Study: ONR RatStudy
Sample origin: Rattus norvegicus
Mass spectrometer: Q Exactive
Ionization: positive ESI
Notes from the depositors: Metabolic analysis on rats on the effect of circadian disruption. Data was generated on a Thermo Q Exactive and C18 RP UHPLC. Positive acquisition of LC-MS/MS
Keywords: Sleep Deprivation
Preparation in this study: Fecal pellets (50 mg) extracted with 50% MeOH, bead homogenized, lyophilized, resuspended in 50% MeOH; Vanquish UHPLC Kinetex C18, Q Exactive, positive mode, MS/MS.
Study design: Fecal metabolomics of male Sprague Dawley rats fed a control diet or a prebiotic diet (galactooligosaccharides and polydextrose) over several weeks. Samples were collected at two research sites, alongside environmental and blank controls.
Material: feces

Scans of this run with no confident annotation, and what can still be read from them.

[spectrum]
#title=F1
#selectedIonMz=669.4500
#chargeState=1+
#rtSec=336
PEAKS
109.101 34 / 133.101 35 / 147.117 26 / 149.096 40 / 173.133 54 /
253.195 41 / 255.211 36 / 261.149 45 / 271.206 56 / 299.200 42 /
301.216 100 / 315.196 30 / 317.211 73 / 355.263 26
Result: Low-mass fragments fit 173.133 C13H17+, 147.117 C11H15+, 133.101 C10H13+, 109.101 C8H13+. Tentative formulas, best first: C37H66O8P+, score 0.43; C44H61O5+, score 0.16. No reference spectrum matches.

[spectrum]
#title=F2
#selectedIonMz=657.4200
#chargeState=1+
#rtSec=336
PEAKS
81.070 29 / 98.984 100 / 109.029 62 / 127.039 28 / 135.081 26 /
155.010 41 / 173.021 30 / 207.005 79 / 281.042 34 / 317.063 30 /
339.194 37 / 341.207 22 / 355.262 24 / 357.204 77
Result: Low-mass fragments fit 135.081 C9H11O+, 81.070 C6H9+. Formula: undetermined. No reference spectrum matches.

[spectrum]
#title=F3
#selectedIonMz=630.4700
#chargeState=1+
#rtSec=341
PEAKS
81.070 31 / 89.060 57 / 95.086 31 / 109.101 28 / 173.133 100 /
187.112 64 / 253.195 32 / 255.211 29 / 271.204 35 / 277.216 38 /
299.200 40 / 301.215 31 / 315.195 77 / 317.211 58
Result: Low-mass fragments fit 173.133 C13H17+, 109.101 C8H13+, 95.086 C7H11+, 89.060 C4H9O2+, 81.070 C6H9+. Tentative formulas, best first: C33H64N3O8+, score 0.09. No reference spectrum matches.

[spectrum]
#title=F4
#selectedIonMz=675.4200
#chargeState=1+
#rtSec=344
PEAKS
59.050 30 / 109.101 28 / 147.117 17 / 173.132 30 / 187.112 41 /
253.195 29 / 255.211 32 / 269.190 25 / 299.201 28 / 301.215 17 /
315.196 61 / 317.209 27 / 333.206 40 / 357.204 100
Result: Low-mass fragments fit 173.132 C13H17+, 147.117 C11H15+, 109.101 C8H13+, 59.050 C3H7O+. Formula: undetermined. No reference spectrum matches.

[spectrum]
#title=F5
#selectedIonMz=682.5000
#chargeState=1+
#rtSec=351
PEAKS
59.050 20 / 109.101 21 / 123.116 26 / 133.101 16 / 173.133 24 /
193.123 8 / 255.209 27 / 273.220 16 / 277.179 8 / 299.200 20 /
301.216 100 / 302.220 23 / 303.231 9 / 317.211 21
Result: Low-mass fragments fit 173.133 C13H17+, 133.101 C10H13+, 123.116 C9H15+, 109.101 C8H13+, 59.050 C3H7O+. Formula: undetermined. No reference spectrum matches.

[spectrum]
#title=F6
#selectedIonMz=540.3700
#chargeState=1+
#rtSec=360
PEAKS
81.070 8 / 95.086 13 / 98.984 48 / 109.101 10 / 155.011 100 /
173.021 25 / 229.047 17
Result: Low-mass fragments fit 109.101 C8H13+, 95.086 C7H11+, 81.070 C6H9+. Formula: undetermined. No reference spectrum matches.

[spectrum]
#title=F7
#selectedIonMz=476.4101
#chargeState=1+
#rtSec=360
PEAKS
95.086 7 = C7H11+ / 109.101 7 = C8H13+ / 111.081 9 = C7H11O+ / 121.101 6 = C9H13+ / 285.257 15 = C21H33+ /
319.264 12 = C21H35O2+ / 331.298 13 / 371.332 10 = C26H43O+ / 395.331 35 = C28H43O+ (C2H11NO2 lost) / 396.334 9 /
413.342 85 = C28H45O2+ (C2H9NO lost) / 414.345 25 / 431.352 100 = C28H47O3+ (C2H7N lost) / 432.356 32
Result: Ion formula probably C30H54NO3+. (p = 0.88)

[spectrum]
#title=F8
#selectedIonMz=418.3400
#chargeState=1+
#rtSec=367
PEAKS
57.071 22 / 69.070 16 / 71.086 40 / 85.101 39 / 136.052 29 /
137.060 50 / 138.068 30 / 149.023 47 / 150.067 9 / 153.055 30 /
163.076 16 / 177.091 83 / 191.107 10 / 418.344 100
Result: Low-mass fragments fit 85.101 C6H13+, 71.086 C5H11+, 69.070 C5H9+, 57.071 C4H9+. Formula: undetermined. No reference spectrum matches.

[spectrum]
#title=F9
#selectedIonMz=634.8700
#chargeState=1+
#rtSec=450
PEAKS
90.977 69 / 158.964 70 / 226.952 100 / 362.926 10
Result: Reads as inorganic or metal-containing ion. (p = 0.80)

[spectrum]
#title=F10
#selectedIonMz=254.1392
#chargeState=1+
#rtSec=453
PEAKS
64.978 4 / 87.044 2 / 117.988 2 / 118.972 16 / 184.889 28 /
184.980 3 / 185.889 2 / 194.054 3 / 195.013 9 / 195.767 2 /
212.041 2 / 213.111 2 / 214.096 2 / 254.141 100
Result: Low-mass fragments fit 87.044 C4H7O2+. Formula: undetermined. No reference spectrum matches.

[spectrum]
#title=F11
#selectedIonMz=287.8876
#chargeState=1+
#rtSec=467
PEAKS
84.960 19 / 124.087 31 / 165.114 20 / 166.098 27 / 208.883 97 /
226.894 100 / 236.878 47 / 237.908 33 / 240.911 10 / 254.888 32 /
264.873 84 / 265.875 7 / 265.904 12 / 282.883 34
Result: Reads as inorganic or metal-containing ion. (p = 0.80)
